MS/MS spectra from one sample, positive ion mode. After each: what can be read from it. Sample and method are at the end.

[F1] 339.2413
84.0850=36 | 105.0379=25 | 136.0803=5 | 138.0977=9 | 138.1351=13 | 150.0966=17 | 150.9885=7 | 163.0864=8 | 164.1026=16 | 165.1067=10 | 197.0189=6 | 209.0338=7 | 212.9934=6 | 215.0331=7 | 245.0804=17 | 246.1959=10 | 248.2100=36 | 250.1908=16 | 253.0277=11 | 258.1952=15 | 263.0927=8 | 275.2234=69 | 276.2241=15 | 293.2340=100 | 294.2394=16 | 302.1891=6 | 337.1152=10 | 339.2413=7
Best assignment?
Mass differences fit CH2O2 to 293.2340, CH2O2 + H2O to 275.2234. RT 278 s.

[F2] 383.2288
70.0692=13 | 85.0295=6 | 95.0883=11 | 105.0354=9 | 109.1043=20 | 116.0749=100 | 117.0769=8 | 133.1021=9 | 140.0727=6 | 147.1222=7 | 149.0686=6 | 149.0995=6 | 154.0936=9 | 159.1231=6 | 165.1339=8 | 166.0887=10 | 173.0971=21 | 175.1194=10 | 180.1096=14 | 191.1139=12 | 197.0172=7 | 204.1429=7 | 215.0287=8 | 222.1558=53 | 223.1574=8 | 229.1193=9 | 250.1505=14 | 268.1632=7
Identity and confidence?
Small ions: 140.0727 C7H10NO2+, 85.0295 C4H5O2+. RT 286 s.

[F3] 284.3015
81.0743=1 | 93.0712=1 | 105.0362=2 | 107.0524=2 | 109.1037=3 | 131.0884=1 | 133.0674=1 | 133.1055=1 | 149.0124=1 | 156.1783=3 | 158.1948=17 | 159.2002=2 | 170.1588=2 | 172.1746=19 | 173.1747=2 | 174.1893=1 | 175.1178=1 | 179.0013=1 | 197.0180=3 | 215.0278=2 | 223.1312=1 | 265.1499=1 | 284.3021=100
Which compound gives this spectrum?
Unknown. RT 295 s.

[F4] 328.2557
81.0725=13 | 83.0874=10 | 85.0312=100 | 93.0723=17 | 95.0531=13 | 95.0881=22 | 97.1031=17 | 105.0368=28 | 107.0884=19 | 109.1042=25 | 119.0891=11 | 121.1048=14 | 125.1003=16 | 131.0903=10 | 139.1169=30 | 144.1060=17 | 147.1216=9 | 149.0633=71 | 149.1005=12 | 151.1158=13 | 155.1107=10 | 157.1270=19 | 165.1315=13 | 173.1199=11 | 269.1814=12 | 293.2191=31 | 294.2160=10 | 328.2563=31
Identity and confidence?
Mass differences fit H2O + NH3 to 293.2191, C3H9N to 269.1814. Small ions: 97.1031 C7H13+, 83.0874 C6H11+. RT 297 s.

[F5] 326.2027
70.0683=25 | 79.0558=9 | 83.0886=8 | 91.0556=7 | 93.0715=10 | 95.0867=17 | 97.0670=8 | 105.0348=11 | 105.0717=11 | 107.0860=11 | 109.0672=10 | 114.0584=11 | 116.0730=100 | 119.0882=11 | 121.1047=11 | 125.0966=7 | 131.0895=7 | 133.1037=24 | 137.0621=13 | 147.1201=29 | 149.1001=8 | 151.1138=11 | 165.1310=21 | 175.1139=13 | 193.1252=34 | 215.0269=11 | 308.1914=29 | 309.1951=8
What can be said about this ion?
Mass differences fit H2O to 308.1914. Small ions: 151.1138 C10H15O+, 95.0867 C7H11+, 93.0715 C7H9+, 79.0558 C6H7+. RT 306 s.

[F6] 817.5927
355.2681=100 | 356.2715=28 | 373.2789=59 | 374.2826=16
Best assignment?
The ion is C48H81O10+. RT 314 s.

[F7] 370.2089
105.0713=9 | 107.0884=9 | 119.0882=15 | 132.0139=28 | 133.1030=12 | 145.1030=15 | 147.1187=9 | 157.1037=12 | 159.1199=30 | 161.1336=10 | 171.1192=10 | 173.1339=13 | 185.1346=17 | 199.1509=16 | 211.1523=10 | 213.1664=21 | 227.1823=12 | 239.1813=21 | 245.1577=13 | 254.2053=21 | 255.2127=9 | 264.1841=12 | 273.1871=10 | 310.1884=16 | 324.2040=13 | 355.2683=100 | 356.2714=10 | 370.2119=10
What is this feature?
Ion formula probably C19H32NO4S+. A better scan would help confirm this. RT 316 s.
Annotated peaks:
- 105.0713: C8H9+
- 119.0882: C6H15S+
- 157.1037: C9H17S+
- 159.1199: C9H19S+
- 161.1336: C12H17+
- 171.1192: C10H19S+ loss of C9H13NO4
- 173.1339: C13H17+ loss of C6H15NO4S
- 211.1523: C13H23S+ loss of C6H9NO4
- 245.1577: C13H25O2S+ loss of C6H7NO2
- 255.2127: C16H31S+ loss of C3HNO4

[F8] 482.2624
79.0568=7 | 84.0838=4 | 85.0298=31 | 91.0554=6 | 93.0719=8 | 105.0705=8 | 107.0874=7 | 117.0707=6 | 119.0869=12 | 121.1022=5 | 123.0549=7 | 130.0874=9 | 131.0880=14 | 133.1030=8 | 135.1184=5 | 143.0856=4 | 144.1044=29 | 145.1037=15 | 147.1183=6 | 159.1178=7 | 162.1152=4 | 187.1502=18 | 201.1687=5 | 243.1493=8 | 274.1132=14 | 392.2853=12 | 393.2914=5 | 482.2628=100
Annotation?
Small ions: 135.1184 C10H15+, 121.1022 C9H13+, 107.0874 C8H11+, 93.0719 C7H9+, 85.0298 C4H5O2+. RT 317 s.

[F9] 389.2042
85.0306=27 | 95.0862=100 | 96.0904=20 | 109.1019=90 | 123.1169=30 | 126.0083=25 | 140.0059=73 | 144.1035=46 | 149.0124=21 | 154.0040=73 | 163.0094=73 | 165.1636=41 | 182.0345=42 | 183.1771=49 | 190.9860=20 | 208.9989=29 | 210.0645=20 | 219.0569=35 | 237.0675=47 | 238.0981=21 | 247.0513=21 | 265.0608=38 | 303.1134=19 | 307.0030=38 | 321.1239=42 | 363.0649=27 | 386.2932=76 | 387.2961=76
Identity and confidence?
Small ions: 109.1019 C8H13+, 95.0862 C7H11+. RT 326 s.

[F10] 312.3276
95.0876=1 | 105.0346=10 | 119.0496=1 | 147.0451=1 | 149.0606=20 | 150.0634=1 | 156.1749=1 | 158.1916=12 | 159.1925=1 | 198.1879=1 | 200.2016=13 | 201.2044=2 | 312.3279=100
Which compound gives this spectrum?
Small ions: 158.1916 C10H24N+, 156.1749 C10H22N+. RT 329 s.

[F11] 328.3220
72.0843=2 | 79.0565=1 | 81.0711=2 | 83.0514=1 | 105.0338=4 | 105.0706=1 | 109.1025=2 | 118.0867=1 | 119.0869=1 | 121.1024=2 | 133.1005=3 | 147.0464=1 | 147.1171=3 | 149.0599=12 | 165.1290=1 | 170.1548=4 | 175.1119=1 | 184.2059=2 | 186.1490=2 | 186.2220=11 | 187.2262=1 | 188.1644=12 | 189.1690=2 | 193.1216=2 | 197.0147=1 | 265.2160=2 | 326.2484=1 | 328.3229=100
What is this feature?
C20H42NO2+; most likely C20H42NO2 as [M]+. No structure assigned. RT 331 s.
Annotated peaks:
- 81.0711: C6H9+
- 105.0706: C8H9+
- 109.1025: C8H13+
- 118.0867: C5H12NO2+
- 119.0869: C9H11+
- 121.1024: C9H13+
- 133.1005: C10H13+ loss of C10H29NO2
- 147.1171: C11H15+ loss of C9H27NO2
- 165.1290: C11H17O+ loss of C9H25NO
- 170.1548: C10H20NO+ loss of C10H22O
- 184.2059: C12H26N+ loss of C8H16O2
- 186.1490: C10H20NO2+ loss of C10H22
- 186.2220: C12H28N+ loss of C8H14O2
- 188.1644: C10H22NO2+ loss of C10H20
- 328.3229: precursor
Ranked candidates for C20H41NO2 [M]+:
- 8-[decyl(dimethyl)azaniumyl]octanoate, CCCCCCCCCC[N+](C)(C)CCCCCCCC(=O)[O-] (0.16)
- not listed (0.84)

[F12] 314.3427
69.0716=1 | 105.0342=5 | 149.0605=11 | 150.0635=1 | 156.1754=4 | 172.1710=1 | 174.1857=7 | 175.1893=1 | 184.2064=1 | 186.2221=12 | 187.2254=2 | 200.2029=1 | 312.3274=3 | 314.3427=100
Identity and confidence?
Tentatively decyl-(8-hydroxyoctyl)-dimethylazanium, CCCCCCCCCC[N+](C)(C)CCCCCCCCO or a related isomer (C20H44NO, [M]+). RT 333 s.
Annotated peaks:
- 69.0716: C5H9+
- 156.1754: C10H22N+ loss of C10H22O
- 172.1710: C10H22NO+ loss of C10H22
- 174.1857: C10H24NO+ loss of C10H20
- 184.2064: C12H26N+ loss of C8H18O
- 186.2221: C12H28N+ loss of C8H16O
- 200.2029: C12H26NO+ loss of C8H18
- 314.3427: precursor
Ranked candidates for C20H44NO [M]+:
- decyl-(8-hydroxyoctyl)-dimethylazanium, CCCCCCCCCC[N+](C)(C)CCCCCCCCO (0.61)
- not listed (0.39)

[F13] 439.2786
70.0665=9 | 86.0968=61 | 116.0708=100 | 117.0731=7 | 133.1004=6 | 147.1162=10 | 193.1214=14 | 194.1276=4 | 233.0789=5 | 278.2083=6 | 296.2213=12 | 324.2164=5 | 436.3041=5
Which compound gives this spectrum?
Ion formula probably C23H39N2O6+. RT 344 s.
Annotated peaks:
- 70.0665: C4H8N+
- 86.0968: C5H12N+
- 116.0708: C5H10NO2+
- 133.1004: C10H13+
- 147.1162: C11H15+
- 193.1214: C12H17O2+
- 296.2213: C17H30NO3+ loss of C6H9NO3
- 324.2164: C18H30NO4+ loss of C5H9NO2
Ranked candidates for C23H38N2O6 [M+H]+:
- CCC(C)C(NC(=O)CC1CCC(=O)C1CCCCCO)C(=O)N1CCCC1C(=O)O (in silico) (0.17)
- not listed (0.83)

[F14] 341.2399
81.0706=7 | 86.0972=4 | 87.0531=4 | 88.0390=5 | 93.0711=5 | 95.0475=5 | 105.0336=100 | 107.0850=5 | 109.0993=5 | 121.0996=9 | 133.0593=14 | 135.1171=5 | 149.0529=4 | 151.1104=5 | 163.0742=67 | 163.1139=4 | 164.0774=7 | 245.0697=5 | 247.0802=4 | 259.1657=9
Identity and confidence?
Small ions: 93.0711 C7H9+, 88.0390 C3H6NO2+, 81.0706 C6H9+. RT 351 s.

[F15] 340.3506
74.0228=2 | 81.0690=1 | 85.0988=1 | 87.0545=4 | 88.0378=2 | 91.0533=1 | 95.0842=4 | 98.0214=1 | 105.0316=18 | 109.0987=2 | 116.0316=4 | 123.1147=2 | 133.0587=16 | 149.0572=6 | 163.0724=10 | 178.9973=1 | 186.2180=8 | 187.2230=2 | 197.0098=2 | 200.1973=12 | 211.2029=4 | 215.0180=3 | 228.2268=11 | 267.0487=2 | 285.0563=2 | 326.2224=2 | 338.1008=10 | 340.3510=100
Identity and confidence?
Small ions: 88.0378 C3H6NO2+, 87.0545 C3H7N2O+, 74.0228 C2H4NO2+. RT 374 s.

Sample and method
Sample origin: Homo sapiens
Mass spectrometer: maXis
Preparation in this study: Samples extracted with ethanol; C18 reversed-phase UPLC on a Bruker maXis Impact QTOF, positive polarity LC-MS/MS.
Clinical group: healthy late preterm infant
Method: C18 RP-UPLC maXis Impact positive mode
Material: feces
